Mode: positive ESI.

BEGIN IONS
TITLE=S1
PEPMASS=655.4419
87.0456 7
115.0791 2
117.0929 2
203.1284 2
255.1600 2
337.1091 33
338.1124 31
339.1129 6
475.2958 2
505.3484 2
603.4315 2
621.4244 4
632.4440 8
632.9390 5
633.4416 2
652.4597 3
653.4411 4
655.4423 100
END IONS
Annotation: Fragments with one fitting formula: 117.0929 C6H13O2+, 87.0456 C4H7O2+. It comes off at 9.1 min.

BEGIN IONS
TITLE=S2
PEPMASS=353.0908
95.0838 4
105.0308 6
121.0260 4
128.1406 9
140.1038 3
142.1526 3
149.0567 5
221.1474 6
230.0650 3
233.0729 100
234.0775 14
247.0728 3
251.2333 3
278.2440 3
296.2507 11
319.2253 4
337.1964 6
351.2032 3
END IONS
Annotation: Candidate ion formulas, none certain: C14H17N4O5S+ (57% of fragment height). It comes off at 6.2 min.

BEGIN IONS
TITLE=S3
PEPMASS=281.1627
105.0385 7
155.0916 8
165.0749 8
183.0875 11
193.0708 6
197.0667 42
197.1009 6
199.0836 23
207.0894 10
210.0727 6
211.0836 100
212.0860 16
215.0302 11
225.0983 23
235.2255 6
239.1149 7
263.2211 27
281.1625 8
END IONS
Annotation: Tentative composition C18H21N2O+. Some main peaks are unassigned, so the spectrum may be mixed. It comes off at 4.1 min.

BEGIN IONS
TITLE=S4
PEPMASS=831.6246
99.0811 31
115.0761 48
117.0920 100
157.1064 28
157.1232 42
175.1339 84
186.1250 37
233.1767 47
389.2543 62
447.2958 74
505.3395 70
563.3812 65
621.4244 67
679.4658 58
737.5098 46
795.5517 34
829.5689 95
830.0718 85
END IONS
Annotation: No confident match or formula. It comes off at 10.1 min.

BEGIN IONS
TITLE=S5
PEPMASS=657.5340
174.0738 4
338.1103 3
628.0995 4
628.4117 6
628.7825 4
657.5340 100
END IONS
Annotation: Tentative composition C36H74NaO8+. Another ion of the same compound would help confirm this. It comes off at 10.6 min.

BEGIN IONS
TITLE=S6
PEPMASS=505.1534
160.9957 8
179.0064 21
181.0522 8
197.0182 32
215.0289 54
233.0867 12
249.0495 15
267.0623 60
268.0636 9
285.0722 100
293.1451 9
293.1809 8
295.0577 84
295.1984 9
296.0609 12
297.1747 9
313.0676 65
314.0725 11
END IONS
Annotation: Likely iron adduct ion: FeC17H34N2O10Na+. Estimated probability 0.68. It comes off at 3.7 min.

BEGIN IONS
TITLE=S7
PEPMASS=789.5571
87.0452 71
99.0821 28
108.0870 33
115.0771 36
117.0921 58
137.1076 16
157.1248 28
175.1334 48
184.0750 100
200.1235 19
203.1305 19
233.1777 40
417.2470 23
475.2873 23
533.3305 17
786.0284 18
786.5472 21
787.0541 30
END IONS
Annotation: Fragments with one fitting formula: 115.0771 C6H11O2+, 87.0452 C4H7O2+. It comes off at 10.0 min.

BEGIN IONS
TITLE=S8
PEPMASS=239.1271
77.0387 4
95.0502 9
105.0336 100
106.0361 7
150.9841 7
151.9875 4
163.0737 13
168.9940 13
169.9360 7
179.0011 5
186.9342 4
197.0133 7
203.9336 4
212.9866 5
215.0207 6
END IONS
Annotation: Candidate ion formulas, none certain: C13H19O4+ (41% of fragment height). It comes off at 12.5 min.

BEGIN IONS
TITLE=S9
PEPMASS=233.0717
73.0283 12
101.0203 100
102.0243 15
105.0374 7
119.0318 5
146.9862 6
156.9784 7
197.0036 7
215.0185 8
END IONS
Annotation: Fragments with one fitting formula: 73.0283 C3H5O2+. Candidate ion formulas, none certain: C7H13N4O3S+ (75% of fragment height). It comes off at 6.3 min.

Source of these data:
Sample origin: Homo sapiens
Mass spectrometer: maXis
Preparation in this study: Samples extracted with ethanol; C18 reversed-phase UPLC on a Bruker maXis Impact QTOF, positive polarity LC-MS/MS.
Method: C18 RP-UPLC maXis Impact positive mode
Material: oral cavity swab
Clinical group: healthy late preterm infant
